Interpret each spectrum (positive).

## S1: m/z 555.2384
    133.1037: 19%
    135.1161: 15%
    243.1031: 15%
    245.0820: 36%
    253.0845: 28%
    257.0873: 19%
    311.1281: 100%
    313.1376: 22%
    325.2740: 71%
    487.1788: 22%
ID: Ion formula C34H35O7+; adduct and structure open. This scan alone may not settle the call. Much of the strong signal is not assigned to this ion. RT 574 s.

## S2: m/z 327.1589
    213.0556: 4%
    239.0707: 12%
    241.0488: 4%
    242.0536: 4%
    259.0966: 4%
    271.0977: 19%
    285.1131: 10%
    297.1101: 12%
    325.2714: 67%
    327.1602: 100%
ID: Ion formula C20H23O4+; adduct and structure open. This scan alone may not settle the call. RT 574 s.

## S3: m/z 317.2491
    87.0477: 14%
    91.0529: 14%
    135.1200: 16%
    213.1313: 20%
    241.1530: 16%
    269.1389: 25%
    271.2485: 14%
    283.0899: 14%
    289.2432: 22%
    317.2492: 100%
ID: Best ion formula, uncertain: C21H33O2+. This scan alone may not settle the call. Much of the strong signal is not assigned to this ion. RT 577 s.

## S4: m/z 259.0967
    189.0545: 5% = C11H9O3+ loss of C4H6O
    201.0548: 3% = C12H9O3+ loss of C3H6O
    205.0495: 8% = C11H9O4+ loss of C4H6
    213.0530: 2%
    217.0501: 5% = C12H9O4+ loss of C3H6
    227.0681: 5%
    229.0497: 16% = C13H9O4+ loss of C2H6
    243.0659: 2% = C14H11O4+ loss of CH4
    244.0734: 4% = C14H12O4+•
    259.0970: 100% = C15H15O4+ (precursor)
ID: Likely formula C15H14O4 ([M+H]+, ion C15H15O4+). RT 579 s.
Structure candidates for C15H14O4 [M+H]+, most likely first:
- Xanthoxyletin, COc1c2c(cc3oc(=O)ccc13)OC(C)(C)C=C2: 0.24
- 5-Methoxyseselin, COc1cc2c(c3oc(=O)ccc13)C=CC(C)(C)O2: 0.07
- none of these: 0.69

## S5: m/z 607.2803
    252.1733: 18%
    310.1074: 44% = C18H16NO4+
    338.1037: 76% = C22H14N2O2+•
    339.1072: 13%
    340.1151: 15%
    390.1379: 7%
    589.2703: 30% = C37H37N2O5+ loss of H2O
    590.2703: 21%
    605.2673: 12%
    607.2822: 100% = C37H39N2O6+ (precursor)
ID: Best ion formula, uncertain: C37H39N2O6+. RT 579 s.

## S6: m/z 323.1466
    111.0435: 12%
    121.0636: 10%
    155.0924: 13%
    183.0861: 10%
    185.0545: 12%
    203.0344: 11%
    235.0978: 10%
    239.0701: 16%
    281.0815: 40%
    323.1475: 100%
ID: Fragments with one fitting formula: 155.0924 C6H11N4O+. No formula scored well. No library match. RT 579 s.

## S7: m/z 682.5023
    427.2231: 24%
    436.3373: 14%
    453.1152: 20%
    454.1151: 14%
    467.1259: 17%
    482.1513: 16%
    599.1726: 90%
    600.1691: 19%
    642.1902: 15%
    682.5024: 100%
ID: Best ion formula, uncertain: C42H68NO6+. This scan alone may not settle the call. Much of the strong signal is not assigned to this ion. RT 579 s.

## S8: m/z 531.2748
    119.0857: 100%
    120.0910: 12%
    133.0674: 9%
    134.0686: 8%
    250.1559: 9%
    263.1251: 12% = C16H17F2O+
    313.1477: 6%
    411.1880: 7%
    529.3721: 7%
    531.2747: 13%
ID: Best ion formula, uncertain: C29H35F4N4O+. This scan alone may not settle the call. RT 580 s.

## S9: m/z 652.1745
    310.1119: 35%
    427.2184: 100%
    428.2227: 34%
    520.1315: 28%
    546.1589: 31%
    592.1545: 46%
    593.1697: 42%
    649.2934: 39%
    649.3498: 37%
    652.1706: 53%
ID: Neutral losses: C2H4O2 to 592.1545, C5H8O4 to 520.1315. No formula scored well. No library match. RT 581 s.

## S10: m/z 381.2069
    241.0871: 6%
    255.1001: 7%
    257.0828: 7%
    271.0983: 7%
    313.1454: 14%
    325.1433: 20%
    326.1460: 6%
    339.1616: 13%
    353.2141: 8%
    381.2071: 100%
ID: Best ion formula, uncertain: C24H29O4+. This scan alone may not settle the call. RT 582 s.

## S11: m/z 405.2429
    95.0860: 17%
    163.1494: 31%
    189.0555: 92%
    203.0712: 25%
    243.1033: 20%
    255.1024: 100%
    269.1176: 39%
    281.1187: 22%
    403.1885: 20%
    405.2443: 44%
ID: Fragments with one fitting formula: 95.0860 C7H11+. No formula scored well. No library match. RT 583 s.

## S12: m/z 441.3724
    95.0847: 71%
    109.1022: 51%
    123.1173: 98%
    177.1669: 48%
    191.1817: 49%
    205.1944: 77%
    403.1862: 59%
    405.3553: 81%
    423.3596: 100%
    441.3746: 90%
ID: Ion formula C30H49O2+; adduct and structure open. RT 583 s.

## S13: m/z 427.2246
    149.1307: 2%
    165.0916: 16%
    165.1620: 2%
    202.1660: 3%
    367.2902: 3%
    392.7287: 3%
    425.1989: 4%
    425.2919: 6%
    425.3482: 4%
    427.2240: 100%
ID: Fragments with one fitting formula: 165.0916 C10H13O2+. No formula scored well. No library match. RT 584 s.

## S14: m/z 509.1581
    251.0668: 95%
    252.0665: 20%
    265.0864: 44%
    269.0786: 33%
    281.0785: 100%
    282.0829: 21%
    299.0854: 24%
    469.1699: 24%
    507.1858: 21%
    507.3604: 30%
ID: Best ion formula, uncertain: C29H26NaO7+. This scan alone may not settle the call. RT 587 s.

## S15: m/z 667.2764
    427.2211: 11% = C24H31N2O5+
    479.2081: 17%
    517.2238: 28%
    563.2653: 21%
    580.2645: 16%
    589.2448: 16% = C35H33N4O5+ loss of C2H6O3
    621.2736: 10%
    649.2688: 46%
    650.2704: 20%
    667.2783: 100% = C37H39N4O8+ (precursor)
ID: Likely formula C37H38N4O8 ([M+H]+, ion C37H39N4O8+). RT 588 s.
Structure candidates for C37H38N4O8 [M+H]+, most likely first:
- C=CC1=C(C)C2=NC1=CC1=NC(=C(CC)C1=CO)C=C1N=C3C(=C1C)C(=O)OC(O)(C(=O)OC)C3=C1NC(=C2)C(C)C1CCC(=O)OCC: 0.39
- C=CC1=C(C)C2=NC1=CC1=NC(=CC3=NC4=C(C5=NC(=C2)C(C)C5CCC(=O)OCCO)C(O)(C(=O)OC)OC(=O)C4=C3C)C(CC)=C1C (in silico): 0.03
- none of these: 0.58

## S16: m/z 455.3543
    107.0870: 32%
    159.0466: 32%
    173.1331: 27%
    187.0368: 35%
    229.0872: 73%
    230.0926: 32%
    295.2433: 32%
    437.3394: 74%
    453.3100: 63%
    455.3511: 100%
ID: Best ion formula, uncertain: C30H47O3+. This scan alone may not settle the call. Much of the strong signal is not assigned to this ion. RT 588 s.

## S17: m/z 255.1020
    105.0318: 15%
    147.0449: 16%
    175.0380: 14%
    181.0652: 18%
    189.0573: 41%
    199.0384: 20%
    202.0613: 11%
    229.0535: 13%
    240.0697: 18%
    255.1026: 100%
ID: Best ion formula, uncertain: C16H15O3+. RT 589 s.

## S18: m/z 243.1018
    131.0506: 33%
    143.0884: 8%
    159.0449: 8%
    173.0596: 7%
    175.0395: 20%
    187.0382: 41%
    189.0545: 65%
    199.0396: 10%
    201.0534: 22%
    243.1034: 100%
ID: Neutral losses: C4H8 to 187.0382, C5H8 to 175.0395. No formula scored well. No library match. RT 590 s.

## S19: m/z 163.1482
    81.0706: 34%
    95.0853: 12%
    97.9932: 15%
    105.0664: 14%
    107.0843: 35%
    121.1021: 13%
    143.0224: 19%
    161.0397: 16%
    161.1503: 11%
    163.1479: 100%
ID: Best ion formula, uncertain: C12H19+. RT 590 s.

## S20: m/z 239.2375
    81.0717: 27%
    83.0840: 16%
    85.1016: 100% = C6H13+
    95.0868: 74%
    97.1001: 10%
    99.1149: 13%
    109.1002: 55% = C8H13+
    139.9884: 9%
    141.9841: 10%
    221.2075: 11%
ID: Ion formula C16H31O+; adduct and structure open. This scan alone may not settle the call. RT 595 s.
Structure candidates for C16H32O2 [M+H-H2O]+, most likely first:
- Palmitic acid, CCCCCCCCCCCCCCCC(=O)O: 0.47
- 2,3-dimethyltetradecanoic acid, CCCCCCCCCCCC(C)C(C)C(=O)O: 0.05
- none of these: 0.48

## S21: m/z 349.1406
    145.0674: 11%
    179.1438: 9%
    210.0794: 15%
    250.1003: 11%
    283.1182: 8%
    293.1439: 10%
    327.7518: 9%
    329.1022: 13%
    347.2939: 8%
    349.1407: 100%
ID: Ion formula C20H22NaO4+; adduct and structure open. This ion alone may not settle the call. RT 598 s.

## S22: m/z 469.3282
    187.0363: 73% = C9H8NaO3+
    188.0398: 7%
    229.0834: 5% = C12H14NaO3+
    231.1256: 5%
    242.1041: 5%
    341.3106: 16%
    403.2840: 9% = C25H39O4+ loss of C3H7Na
    447.3168: 5%
    467.3528: 6%
    469.3302: 100% = C28H46NaO4+ (precursor)
ID: Best ion formula, uncertain: C28H46NaO4+. RT 600 s.

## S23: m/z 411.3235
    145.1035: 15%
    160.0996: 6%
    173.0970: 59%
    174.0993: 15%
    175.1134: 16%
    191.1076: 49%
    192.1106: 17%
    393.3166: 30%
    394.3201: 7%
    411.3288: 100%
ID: No formula scored well. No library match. RT 601 s.

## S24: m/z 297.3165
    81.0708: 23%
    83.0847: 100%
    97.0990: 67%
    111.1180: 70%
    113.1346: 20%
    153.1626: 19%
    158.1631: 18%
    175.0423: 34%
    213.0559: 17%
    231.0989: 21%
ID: Ion formula C20H41O+; adduct and structure open. This scan alone may not settle the call. Much of the strong signal is not assigned to this ion. RT 601 s.

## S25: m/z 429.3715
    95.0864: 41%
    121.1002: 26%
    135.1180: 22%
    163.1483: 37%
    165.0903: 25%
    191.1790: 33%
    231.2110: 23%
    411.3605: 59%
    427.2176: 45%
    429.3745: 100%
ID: Best ion formula, uncertain: C29H49O2+. RT 604 s.

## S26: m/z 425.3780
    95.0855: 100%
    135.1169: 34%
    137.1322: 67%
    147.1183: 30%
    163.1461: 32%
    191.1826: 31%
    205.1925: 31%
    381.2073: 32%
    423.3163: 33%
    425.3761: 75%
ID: Ion formula C30H49O+; adduct and structure open. RT 607 s.

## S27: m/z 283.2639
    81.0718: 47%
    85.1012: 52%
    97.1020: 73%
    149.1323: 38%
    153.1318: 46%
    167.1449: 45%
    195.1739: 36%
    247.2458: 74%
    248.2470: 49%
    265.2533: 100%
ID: Ion formula C18H35O2+; adduct and structure open. RT 607 s.

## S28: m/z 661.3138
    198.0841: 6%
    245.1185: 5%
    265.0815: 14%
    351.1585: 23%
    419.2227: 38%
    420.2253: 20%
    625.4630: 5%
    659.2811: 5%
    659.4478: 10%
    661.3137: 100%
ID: No formula scored well. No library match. RT 607 s.

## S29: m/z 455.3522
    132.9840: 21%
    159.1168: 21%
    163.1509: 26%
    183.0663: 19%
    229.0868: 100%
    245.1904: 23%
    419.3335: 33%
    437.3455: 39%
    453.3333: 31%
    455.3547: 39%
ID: Ion formula C30H47O3+; adduct and structure open. Much of the strong signal is not assigned to this ion. RT 609 s.

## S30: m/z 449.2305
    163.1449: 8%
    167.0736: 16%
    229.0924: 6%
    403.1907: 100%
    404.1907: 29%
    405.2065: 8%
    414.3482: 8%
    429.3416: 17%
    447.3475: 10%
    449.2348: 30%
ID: Best ion formula, uncertain: C26H34NaO5+. This scan alone may not settle the call. RT 610 s.

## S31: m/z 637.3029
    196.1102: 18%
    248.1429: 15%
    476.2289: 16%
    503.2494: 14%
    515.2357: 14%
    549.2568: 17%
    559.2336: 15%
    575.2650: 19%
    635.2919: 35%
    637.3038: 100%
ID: Best ion formula, uncertain: C37H41N4O6+. This scan alone may not settle the call. RT 611 s.

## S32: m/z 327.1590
    155.0850: 7% = C12H11+
    227.0668: 7%
    229.0485: 9% = C13H9O4+ loss of C7H14
    239.0703: 28% = C15H11O3+ loss of C5H12O
    241.0525: 9%
    255.0684: 9%
    271.0971: 19% = C16H15O4+ loss of C4H8
    285.1111: 12% = C17H17O4+ loss of C3H6
    297.1104: 15%
    327.1592: 100% = C20H23O4+ (precursor)
ID: Likely formula C20H22O4 ([M+H]+, ion C20H23O4+). This scan alone may not settle the call. RT 611 s.
Structure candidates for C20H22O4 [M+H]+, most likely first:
- Dentatin, C=CC(C)(C)c1c2c(c(OC)c3ccc(=O)oc13)C=CC(C)(C)O2: 0.30
- CC=CCc1c(C=Cc2ccc(O)c(OC)c2)cc(O)cc1OC: 0.06
- none of these: 0.64

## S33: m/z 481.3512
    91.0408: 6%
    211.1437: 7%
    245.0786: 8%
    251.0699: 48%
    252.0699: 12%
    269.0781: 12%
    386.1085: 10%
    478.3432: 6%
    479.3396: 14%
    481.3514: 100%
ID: No formula scored well. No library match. RT 612 s.

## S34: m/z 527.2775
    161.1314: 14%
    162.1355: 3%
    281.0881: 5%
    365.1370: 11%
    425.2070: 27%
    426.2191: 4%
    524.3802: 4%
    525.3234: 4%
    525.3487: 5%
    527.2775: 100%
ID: No formula scored well. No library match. RT 613 s.

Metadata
Organism: Citrus sinensis
Mass spectrometer: maXis 4G
Preparation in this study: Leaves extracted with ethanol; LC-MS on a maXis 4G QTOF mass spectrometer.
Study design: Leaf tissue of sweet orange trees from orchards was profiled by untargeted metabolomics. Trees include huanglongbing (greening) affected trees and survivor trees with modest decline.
Material: leaf
Extract: ethanol
Method: maXis 4G LC-MS
Title: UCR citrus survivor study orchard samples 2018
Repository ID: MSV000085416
